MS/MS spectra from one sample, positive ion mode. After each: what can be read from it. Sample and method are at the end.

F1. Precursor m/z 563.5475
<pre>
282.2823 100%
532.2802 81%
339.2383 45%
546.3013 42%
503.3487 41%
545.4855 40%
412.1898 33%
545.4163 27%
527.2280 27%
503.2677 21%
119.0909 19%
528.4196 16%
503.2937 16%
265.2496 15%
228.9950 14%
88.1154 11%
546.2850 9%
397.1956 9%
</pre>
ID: Ion formula probably C36H71N2O2+. A better scan would help confirm this. It comes off at 170 s.

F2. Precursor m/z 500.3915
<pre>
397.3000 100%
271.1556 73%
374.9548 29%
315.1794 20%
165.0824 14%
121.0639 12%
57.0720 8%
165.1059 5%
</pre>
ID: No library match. Candidate ion formulas, none certain: C28H54NO6+ (score 0.12, explains 62%). It comes off at 140 s.

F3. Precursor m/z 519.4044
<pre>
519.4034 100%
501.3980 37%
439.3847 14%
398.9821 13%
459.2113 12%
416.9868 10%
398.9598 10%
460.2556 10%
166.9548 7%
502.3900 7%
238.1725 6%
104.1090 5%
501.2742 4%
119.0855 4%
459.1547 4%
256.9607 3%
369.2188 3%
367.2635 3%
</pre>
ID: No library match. No formula scored well. By mass alone: 119.0855 C9H11+. It comes off at 125 s.

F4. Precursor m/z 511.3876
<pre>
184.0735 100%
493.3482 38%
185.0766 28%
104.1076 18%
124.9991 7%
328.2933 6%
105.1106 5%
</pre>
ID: Ion C25H56N2O6P+, likely [M+NH4]+ of C25H52NO6P; structure open. Class: Glycerophospholipids. Confidence 0.75. It comes off at 115 s.

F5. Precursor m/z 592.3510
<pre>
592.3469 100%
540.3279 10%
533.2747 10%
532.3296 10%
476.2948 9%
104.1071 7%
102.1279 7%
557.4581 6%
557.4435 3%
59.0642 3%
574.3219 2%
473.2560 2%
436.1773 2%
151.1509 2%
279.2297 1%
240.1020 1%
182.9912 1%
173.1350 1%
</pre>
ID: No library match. No formula scored well. Precursor loses C2H4O2 to 532.3296. By mass alone: 104.1071 C5H14NO+, 102.1279 C6H16N+. It comes off at 120 s.

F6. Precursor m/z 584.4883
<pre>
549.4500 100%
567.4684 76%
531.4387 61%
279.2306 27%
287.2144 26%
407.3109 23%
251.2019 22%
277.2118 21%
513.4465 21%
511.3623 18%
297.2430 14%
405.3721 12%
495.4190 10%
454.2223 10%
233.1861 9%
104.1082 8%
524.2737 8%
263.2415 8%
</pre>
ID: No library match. No formula scored well. Precursor loses H2O + NH3 to 549.4500. By mass alone: 104.1082 C5H14NO+. It comes off at 120 s.

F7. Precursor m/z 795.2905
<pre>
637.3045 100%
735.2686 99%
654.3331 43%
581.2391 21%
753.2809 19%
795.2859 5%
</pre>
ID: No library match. No formula scored well. Precursor loses C2H2O to 753.2809, C2H4O2 to 735.2686. It comes off at 162 s.

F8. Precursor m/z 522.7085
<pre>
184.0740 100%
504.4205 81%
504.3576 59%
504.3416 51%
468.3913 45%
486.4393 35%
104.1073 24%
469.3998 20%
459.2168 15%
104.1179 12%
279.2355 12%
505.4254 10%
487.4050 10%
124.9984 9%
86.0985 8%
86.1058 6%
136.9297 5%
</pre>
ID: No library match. No formula scored well. By mass alone: 104.1179 C4H14N3+, 104.1073 C5H14NO+. It comes off at 142 s.

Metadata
Organism or sample type: Homo sapiens
Clinical group: metabolic syndrome
Material: plasma
Time: visit 1
Data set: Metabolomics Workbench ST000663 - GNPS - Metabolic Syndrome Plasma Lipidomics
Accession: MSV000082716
